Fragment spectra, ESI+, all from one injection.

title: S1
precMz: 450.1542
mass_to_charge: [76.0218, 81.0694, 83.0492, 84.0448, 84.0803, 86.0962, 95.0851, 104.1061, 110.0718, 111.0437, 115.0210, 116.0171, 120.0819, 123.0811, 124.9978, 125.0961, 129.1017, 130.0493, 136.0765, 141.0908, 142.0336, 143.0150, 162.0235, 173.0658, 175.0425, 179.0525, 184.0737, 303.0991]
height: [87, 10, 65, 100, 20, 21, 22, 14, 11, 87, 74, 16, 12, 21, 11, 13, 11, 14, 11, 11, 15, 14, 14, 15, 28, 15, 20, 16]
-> Likely formula C17H27N3O9S ([M+H]+, ion C17H28N3O9S+). Likely class: Carboxylic acids and derivatives. Estimated probability 0.90. It comes off at 2.4 min.

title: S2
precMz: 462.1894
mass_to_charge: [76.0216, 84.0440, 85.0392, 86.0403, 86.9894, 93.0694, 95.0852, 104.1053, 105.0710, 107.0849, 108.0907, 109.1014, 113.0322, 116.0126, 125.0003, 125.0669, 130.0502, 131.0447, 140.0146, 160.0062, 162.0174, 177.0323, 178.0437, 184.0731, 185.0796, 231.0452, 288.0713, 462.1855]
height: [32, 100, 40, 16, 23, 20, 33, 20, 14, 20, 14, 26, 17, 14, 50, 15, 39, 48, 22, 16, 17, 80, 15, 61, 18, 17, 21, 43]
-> Small ions: 109.1014 C8H13+, 104.1053 C5H14NO+, 85.0392 C3H5N2O+. It comes off at 2.6 min.

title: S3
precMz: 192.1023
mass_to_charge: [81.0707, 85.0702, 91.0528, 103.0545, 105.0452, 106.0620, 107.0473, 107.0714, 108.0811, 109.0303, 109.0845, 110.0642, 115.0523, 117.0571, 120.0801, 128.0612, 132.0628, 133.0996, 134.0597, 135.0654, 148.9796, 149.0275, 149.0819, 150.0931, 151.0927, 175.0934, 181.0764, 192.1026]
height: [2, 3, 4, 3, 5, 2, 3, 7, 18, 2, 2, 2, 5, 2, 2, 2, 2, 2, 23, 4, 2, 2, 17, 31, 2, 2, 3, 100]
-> Ion formula C11H14NO2+; adduct and structure open. Likely class: Pyridines and derivatives. Estimated probability 1.00. It comes off at 2.5 min.

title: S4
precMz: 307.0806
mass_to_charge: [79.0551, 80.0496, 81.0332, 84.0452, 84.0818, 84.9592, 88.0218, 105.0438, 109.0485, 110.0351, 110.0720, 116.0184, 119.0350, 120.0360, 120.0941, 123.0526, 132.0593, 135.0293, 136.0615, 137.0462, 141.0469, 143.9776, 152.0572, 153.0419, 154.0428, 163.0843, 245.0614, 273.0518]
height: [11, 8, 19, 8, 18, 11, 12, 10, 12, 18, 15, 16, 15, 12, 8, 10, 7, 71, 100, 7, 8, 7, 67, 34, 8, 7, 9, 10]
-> Small ions: 84.0818 C5H10N+, 84.0452 C4H6NO+, 80.0496 C5H6N+, 79.0551 C6H7+. It comes off at 2.3 min.

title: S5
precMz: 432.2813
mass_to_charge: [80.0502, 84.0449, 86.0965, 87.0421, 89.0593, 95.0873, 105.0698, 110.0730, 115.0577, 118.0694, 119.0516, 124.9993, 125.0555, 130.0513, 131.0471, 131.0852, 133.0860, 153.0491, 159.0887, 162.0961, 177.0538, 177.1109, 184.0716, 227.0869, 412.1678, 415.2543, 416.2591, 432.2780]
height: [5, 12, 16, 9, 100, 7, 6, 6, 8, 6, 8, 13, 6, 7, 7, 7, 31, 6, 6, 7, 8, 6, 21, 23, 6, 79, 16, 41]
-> Ion formula probably C18H42NO10+. The call may need more than this one scan. Estimated probability 0.53. It comes off at 2.5 min.
Chance of each structure for C18H38O10 [M+NH4]+: 0.35 Nonaethylene glycol, OCCOCCOCCOCCOCCOCCOCCOCCOCCO | 0.65 something else

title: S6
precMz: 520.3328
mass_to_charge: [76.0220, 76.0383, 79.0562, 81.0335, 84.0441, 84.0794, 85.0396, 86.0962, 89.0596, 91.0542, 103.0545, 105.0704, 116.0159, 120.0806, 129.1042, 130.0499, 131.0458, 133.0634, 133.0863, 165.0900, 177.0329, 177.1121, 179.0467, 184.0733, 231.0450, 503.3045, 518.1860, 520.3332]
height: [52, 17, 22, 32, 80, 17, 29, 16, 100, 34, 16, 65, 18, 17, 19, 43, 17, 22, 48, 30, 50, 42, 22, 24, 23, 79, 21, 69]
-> Ion formula probably C22H50NO12+. Estimated probability 0.74. It comes off at 2.5 min.

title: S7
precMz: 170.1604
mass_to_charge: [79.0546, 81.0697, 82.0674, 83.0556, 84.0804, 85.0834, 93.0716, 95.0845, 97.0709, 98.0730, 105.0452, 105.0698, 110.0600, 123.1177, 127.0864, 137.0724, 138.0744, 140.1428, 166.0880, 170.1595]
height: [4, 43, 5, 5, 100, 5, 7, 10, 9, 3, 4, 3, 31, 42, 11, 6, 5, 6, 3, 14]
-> Not annotated. It comes off at 2.3 min.

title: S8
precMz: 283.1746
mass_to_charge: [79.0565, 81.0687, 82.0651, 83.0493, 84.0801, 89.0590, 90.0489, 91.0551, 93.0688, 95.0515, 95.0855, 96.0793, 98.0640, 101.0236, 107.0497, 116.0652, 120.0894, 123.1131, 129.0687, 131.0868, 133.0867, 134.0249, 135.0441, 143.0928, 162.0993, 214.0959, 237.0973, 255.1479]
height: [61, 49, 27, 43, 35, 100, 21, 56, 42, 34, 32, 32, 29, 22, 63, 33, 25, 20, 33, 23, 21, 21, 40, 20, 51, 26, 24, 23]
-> Small ions: 95.0855 C7H11+, 89.0590 C4H9O2+, 84.0801 C5H10N+, 82.0651 C5H8N+. It comes off at 2.4 min.

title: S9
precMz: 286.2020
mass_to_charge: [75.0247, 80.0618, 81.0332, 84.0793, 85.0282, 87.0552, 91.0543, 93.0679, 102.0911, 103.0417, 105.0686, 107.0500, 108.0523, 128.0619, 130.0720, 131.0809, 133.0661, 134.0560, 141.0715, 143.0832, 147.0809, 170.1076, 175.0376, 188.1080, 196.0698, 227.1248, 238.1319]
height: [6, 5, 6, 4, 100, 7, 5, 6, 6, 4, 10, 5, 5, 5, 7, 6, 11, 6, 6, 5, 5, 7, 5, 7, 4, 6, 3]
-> Ion formula probably C15H28NO4+. Likely class: Fatty Acyls. Estimated probability 0.55. It comes off at 2.6 min.

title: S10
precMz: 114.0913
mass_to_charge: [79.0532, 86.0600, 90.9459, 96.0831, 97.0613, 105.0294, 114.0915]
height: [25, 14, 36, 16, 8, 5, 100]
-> Ion formula C6H12NO+; adduct and structure open. A better scan would help confirm this. It comes off at 2.4 min.

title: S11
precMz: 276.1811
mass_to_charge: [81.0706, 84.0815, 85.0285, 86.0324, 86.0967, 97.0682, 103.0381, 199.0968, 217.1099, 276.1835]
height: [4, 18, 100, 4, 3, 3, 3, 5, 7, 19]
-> Likely formula C13H25NO5 ([M+H]+, ion C13H26NO5+). Estimated probability 0.88. It comes off at 2.3 min.

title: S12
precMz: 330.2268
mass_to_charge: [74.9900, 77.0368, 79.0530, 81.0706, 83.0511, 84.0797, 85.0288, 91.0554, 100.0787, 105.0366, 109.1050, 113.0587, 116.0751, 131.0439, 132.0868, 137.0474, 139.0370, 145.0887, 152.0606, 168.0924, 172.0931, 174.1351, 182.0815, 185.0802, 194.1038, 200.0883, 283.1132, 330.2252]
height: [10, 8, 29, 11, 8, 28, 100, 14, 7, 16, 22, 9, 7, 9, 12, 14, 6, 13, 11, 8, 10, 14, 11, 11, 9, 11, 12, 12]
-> Ion formula probably C17H32NO5+. Likely class: Fatty Acyls. Estimated probability 0.56. It comes off at 2.6 min.

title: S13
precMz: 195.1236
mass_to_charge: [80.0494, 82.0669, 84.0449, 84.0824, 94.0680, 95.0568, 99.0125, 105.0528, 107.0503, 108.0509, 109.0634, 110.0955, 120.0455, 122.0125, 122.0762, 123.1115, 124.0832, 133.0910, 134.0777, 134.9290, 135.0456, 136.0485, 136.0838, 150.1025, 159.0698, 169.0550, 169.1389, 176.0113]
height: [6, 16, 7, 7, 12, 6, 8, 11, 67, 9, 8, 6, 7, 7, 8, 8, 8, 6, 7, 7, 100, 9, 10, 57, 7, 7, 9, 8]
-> Mass differences fit CH3NO to 150.1025. Small ions: 84.0449 C4H6NO+, 80.0494 C5H6N+. It comes off at 2.3 min.

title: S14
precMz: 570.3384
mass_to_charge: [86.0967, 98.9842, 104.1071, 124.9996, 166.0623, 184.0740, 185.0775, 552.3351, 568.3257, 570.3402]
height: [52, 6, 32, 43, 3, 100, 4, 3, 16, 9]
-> Small ions: 104.1071 C5H14NO+, 86.0967 C5H12N+. It comes off at 2.6 min.

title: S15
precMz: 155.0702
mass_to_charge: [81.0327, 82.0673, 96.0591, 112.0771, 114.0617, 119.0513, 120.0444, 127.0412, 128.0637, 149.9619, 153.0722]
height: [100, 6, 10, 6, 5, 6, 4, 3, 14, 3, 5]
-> Likely formula C8H10O3 ([M+H]+, ion C8H11O3+). Estimated probability 0.86. It comes off at 2.5 min.
Chance of each structure: 0.17 Furfuryl propionate, CCC(=O)OCc1ccco1 as [M+H]+ | 0.03 4-dechlorobotrysphone C, CCOC1=CC(=O)C(O)C(O)C1 as [M+H-H2O]+ | 0.80 something else

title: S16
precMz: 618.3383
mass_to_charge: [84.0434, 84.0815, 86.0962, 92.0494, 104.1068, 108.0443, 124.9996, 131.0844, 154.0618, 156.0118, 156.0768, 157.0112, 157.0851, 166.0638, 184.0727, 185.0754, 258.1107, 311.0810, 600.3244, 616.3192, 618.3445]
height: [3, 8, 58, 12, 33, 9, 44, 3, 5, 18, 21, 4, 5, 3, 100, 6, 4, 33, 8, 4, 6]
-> A weak lead: PC 22:4;O2, C30H52NO10P, [M+H]+. Estimated probability 0.63. It comes off at 2.7 min.

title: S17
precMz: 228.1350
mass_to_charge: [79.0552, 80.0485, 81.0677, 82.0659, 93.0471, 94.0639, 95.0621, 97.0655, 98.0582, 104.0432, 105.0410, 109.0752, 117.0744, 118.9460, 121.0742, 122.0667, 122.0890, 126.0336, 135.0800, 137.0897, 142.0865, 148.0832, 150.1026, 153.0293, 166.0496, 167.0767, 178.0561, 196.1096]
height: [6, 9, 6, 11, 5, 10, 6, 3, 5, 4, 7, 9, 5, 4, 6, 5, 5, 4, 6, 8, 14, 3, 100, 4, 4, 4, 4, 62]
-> Ion formula probably C10H18N3O3+. A better scan would help confirm this. Estimated probability 0.69. It comes off at 2.3 min.

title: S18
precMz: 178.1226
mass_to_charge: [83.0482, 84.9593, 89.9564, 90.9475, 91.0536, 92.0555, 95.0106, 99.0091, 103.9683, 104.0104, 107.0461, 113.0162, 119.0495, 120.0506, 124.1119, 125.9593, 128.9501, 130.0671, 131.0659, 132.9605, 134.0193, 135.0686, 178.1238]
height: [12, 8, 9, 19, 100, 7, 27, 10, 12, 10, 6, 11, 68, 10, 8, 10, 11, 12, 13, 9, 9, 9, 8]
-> Ion formula probably C11H16NO+. Estimated probability 0.80. It comes off at 2.3 min.

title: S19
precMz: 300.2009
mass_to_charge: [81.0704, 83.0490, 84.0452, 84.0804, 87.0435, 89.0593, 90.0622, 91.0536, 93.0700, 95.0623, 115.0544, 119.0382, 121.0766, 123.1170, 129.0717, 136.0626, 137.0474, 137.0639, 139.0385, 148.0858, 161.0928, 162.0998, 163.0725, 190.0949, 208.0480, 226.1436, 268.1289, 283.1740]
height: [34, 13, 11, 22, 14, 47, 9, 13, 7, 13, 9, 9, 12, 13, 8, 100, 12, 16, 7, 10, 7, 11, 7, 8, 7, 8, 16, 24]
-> Mass differences fit NH3 to 283.1740. Small ions: 123.1170 C9H15+, 89.0593 C4H9O2+, 87.0435 C4H7O2+, 84.0804 C5H10N+, 81.0704 C6H9+. It comes off at 2.4 min.

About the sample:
Species: Mus musculus
Mass spectrometer: maXis
Material: heart tissue
Health: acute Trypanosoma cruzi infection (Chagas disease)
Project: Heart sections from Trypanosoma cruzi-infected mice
